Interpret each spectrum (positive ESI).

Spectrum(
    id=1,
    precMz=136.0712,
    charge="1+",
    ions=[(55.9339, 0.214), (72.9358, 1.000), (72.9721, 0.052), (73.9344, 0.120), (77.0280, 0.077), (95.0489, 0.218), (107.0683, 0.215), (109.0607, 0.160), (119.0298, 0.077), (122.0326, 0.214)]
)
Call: Best ion formula, uncertain: C6H11NNaO+. This ion alone may not settle the call. Much of the strong signal is not assigned to this ion. Retention 5.8 min.

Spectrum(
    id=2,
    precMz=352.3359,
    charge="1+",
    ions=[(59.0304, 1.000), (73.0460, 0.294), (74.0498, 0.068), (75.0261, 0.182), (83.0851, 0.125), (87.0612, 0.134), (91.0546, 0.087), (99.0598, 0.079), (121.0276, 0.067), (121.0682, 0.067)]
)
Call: By mass alone: 83.0851 C6H11+. No confident formula. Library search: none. Retention 5.8 min.

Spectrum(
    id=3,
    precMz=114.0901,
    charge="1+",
    ions=[(54.0089, 0.530), (55.0167, 1.000, "C3H3O+ loss of C3H9N"), (55.0540, 0.590, "C4H7+ loss of C2H5NO"), (56.0211, 0.530), (56.0483, 0.599, "C3H6N+ loss of C3H6O"), (56.9404, 0.395), (69.0320, 0.530, "C4H5O+ loss of C2H7N"), (77.0364, 0.815), (77.9469, 0.188), (78.0392, 0.419)]
)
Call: Likely formula C6H11NO ([M+H]+, ion C6H12NO+). Retention 5.9 min.

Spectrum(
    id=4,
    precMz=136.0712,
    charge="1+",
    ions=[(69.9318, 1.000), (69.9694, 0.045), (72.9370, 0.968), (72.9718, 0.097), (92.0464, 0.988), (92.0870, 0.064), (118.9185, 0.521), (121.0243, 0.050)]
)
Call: Best ion formula, uncertain: C6H11NNaO+. This ion alone may not settle the call. Much of the strong signal is not assigned to this ion. Retention 5.9 min.

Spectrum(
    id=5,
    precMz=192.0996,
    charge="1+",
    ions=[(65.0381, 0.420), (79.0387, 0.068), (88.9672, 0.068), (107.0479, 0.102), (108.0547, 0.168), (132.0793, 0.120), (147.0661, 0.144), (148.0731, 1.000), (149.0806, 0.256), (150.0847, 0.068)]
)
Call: Ion formula C11H14NO2+; adduct and structure open. A better scan would help confirm this. Much of the strong signal is not assigned to this ion. Retention 5.9 min.

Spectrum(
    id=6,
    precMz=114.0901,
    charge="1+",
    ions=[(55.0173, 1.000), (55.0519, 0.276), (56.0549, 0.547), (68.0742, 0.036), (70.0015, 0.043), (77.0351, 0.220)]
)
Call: Ion formula C6H12NO+; adduct and structure open. Much of the strong signal is not assigned to this ion. Retention 5.9 min.

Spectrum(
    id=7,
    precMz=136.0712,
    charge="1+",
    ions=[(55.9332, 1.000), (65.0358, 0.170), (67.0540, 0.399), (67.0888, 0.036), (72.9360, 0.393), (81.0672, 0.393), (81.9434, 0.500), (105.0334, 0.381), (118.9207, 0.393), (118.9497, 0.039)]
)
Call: Best ion formula, uncertain: C6H11NNaO+. This ion alone may not settle the call. Much of the strong signal is not assigned to this ion. Retention 6.0 min.

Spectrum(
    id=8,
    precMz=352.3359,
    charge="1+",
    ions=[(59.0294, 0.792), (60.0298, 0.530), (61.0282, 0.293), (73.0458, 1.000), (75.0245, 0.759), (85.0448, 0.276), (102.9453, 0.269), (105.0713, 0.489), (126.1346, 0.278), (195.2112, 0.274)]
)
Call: By mass alone: 61.0282 C2H5O2+. No confident formula. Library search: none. Retention 6.0 min.

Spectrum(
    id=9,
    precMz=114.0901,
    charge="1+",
    ions=[(55.0173, 0.113, "C3H3O+ loss of C3H9N"), (55.0544, 0.724, "C4H7+ loss of C2H5NO"), (68.0500, 0.216), (69.0687, 0.428, "C5H9+ loss of CH3NO"), (72.0797, 0.112, "C4H10N+ loss of C2H2O"), (72.9351, 0.109), (79.0521, 0.416), (96.0806, 0.346, "C6H10N+ loss of H2O"), (97.0843, 0.116), (114.0891, 1.000, "C6H12NO+ (precursor)")]
)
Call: Likely formula C6H11NO ([M+H]+, ion C6H12NO+). A better scan would help confirm this. Retention 6.0 min.
Ranked candidates for C6H11NO [M+H]+: 15% Caprolactam, OC1=NCCCCC1 | 4% Cyclohexanone oxime, ON=C1CCCCC1 | 81% none of these

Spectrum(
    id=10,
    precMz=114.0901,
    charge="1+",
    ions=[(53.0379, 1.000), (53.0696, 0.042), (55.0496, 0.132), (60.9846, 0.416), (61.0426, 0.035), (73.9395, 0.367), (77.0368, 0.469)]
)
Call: Best ion formula, uncertain: C6H12NO+. Much of the strong signal is not assigned to this ion. Retention 6.0 min.

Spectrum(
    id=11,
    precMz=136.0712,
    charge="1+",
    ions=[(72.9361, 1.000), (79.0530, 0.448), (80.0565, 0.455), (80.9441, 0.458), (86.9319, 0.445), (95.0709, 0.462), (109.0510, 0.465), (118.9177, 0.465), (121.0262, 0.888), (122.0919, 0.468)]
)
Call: Best ion formula, uncertain: C6H11NNaO+. This ion alone may not settle the call. Much of the strong signal is not assigned to this ion. Retention 6.0 min.

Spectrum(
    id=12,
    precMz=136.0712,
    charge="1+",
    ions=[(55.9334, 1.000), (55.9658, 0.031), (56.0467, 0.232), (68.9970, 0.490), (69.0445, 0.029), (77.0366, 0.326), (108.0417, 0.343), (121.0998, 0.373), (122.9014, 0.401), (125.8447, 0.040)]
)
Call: Best ion formula, uncertain: C6H11NNaO+. This ion alone may not settle the call. Much of the strong signal is not assigned to this ion. Retention 6.0 min.

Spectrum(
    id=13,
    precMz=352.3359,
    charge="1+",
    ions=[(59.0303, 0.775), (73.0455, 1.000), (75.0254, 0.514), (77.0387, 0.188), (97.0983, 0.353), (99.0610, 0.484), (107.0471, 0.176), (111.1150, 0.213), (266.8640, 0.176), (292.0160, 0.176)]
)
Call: By mass alone: 111.1150 C8H15+, 77.0387 C6H5+. No confident formula. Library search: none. Retention 6.0 min.

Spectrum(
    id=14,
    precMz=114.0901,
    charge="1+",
    ions=[(53.0391, 0.230, "C4H5+ loss of C2H7NO"), (55.0165, 0.418, "C3H3O+ loss of C3H9N"), (55.0532, 0.967, "C4H7+ loss of C2H5NO"), (56.0560, 0.290), (69.0701, 0.673, "C5H9+ loss of CH3NO"), (70.0755, 0.224), (72.9345, 0.230), (94.0619, 0.229), (96.0792, 0.433, "C6H10N+ loss of H2O"), (114.0902, 1.000, "C6H12NO+ (precursor)")]
)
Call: Likely formula C6H11NO ([M+H]+, ion C6H12NO+). Retention 6.1 min.
Ranked candidates for C6H11NO [M+H]+: 17% Caprolactam, OC1=NCCCCC1 | 5% 7-methylideneoxazepane, C=C1CCCCNO1 | 4% Cyclohexanone oxime, ON=C1CCCCC1 | 74% none of these

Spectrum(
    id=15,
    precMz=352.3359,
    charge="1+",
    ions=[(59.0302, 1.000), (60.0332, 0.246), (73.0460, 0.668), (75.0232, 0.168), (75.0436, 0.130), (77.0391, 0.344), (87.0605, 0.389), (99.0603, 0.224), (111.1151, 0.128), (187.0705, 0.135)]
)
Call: By mass alone: 111.1151 C8H15+, 75.0436 C3H7O2+. No confident formula. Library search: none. Retention 6.1 min.

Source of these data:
Species: Brachypodium distachyon
Mass spectrometer: 6520 Quadrupole Time-of-Flight LC/MS
Preparation in this study: Nutrient solution centrifuged, 1.6 mL dried and redissolved in 100 uL water; 20 uL injected on C18 (Hypersil Gold AQ) column, water/acetonitrile formic acid gradient, Agilent 6520 qTOF, positive mode, m/z 100-1500.
Strain: Bd21 and SBW25
Material: plant growth solution
Study: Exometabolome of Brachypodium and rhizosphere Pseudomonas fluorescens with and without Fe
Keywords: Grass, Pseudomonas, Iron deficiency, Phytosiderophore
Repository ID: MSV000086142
